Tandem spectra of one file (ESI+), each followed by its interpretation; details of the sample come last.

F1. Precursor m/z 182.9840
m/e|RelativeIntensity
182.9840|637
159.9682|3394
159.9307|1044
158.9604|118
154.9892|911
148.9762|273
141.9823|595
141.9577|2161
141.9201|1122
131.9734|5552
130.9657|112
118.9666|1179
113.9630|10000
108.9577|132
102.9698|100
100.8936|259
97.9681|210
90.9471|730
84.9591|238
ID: Reads as inorganic or metal-containing ion. Eluted at 4.8 min.

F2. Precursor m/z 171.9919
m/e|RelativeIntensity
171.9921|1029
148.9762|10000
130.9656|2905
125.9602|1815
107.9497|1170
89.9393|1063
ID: Reads as inorganic or metal-containing ion. Eluted at 4.8 min.

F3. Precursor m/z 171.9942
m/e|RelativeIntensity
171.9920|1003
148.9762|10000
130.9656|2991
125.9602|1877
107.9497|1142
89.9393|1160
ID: Reads as inorganic or metal-containing ion. Eluted at 4.8 min.

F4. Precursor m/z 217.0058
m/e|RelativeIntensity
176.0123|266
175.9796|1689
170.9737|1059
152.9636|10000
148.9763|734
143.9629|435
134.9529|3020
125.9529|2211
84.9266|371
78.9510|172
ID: Reads as inorganic or metal-containing ion. Eluted at 4.9 min.

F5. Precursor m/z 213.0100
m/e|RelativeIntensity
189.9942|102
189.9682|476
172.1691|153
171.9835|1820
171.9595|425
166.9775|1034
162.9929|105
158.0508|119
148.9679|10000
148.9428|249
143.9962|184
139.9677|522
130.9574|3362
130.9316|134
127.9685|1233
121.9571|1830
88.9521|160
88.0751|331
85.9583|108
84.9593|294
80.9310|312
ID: Reads as inorganic or metal-containing ion. Eluted at 4.9 min.

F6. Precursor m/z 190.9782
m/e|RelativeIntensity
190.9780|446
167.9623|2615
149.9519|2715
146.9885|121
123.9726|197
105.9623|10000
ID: Reads as inorganic or metal-containing ion. Eluted at 4.9 min.

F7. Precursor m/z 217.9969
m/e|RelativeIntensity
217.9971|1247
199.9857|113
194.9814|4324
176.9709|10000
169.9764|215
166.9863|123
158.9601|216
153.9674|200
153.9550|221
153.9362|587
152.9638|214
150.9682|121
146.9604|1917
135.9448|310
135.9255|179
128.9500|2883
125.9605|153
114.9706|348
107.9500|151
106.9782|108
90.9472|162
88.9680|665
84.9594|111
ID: Reads as inorganic or metal-containing ion. Eluted at 4.9 min.

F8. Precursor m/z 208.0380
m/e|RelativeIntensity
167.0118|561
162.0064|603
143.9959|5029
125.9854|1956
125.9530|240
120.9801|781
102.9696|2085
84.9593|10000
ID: Reads as calcium adduct ion (CaC7H10N3O2+). Eluted at 5.0 min.

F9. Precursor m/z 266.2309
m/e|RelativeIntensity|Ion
249.2048|7397|C13H29O4+ (NH3 lost)
224.9771|462|
175.1313|446|
173.1527|9800|C10H21O2+ from *C(C)COC(C)COCCCC
130.9145|394|
120.9425|373|
117.0903|4248|C6H13O2+ from *CC(C)OCC(C)O
115.1110|10000|C7H15O+ from *C(C)COCCCC
101.0957|410|C6H13O+ (C7H19NO3 lost)
97.1008|804|C7H13+ (C6H19NO4 lost)
84.9399|338|
ID: Likely Tri(propylene glycol) butyl ether, CCCCOCC(C)OCC(C)OCC(C)O (C13H28O4, [M+NH4]+). Eluted at 5.1 min.
Ranked candidates for C13H28O4 [M+NH4]+: 71% Tri(propylene glycol) butyl ether, CCCCOCC(C)OCC(C)OCC(C)O; 8% 3-[3-(3-butoxypropoxy)propoxy]propan-1-ol, CCCCOCCCOCCCOCCCO; 21% none of these

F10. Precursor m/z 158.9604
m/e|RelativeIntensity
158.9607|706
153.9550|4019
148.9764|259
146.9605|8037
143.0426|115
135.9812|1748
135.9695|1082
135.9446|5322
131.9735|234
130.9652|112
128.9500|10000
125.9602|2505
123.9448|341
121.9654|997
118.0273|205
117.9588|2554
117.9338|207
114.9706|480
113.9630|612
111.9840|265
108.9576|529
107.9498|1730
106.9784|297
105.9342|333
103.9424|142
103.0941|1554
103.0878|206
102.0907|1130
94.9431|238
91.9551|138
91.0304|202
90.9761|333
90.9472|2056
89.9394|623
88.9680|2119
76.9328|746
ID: Reads as inorganic or metal-containing ion. Eluted at 5.1 min.

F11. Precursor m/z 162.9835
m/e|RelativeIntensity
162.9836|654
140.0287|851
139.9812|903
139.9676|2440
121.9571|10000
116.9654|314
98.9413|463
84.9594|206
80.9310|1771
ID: Reads as inorganic or metal-containing ion. Eluted at 5.1 min.

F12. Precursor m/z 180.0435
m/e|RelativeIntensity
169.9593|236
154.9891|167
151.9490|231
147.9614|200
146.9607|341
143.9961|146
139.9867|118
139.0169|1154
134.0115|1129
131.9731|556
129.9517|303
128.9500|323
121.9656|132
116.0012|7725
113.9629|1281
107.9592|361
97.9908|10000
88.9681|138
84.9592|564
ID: Reads as calcium adduct ion (CaC6H10N3O+). Eluted at 5.1 min.

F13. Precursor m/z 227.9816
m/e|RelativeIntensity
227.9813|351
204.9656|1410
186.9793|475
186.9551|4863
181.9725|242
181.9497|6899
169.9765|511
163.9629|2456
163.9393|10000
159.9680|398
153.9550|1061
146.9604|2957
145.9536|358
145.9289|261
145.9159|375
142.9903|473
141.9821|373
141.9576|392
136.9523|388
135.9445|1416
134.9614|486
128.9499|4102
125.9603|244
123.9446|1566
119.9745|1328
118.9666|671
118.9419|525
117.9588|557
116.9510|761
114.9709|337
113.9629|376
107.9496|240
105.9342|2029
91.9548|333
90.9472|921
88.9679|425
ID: Reads as inorganic or metal-containing ion. Eluted at 5.2 min.

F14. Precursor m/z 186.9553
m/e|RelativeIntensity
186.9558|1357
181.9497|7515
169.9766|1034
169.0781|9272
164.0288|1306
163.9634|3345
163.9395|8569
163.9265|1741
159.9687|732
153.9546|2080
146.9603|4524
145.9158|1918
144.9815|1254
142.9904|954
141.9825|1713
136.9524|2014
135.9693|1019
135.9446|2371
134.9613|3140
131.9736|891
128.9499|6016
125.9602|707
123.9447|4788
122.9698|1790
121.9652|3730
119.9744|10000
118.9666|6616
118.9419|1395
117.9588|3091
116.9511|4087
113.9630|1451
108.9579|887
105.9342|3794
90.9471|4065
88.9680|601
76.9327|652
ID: Reads as inorganic or metal-containing ion. Eluted at 5.2 min.

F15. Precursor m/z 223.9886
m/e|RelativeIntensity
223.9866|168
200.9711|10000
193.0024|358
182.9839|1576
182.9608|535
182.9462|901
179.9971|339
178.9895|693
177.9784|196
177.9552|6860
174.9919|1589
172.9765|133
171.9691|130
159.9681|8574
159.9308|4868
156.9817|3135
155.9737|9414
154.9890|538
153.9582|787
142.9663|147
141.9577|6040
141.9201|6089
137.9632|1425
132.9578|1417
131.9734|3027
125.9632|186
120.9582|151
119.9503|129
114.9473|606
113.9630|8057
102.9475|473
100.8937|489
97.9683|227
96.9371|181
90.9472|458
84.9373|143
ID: Reads as inorganic or metal-containing ion. Eluted at 5.2 min.

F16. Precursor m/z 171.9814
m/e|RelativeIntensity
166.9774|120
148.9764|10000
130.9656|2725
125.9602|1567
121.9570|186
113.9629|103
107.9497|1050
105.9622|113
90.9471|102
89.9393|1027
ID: Reads as inorganic or metal-containing ion. Eluted at 5.2 min.

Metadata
Acquired on: Q Exactive
Run type: blank
Dataset: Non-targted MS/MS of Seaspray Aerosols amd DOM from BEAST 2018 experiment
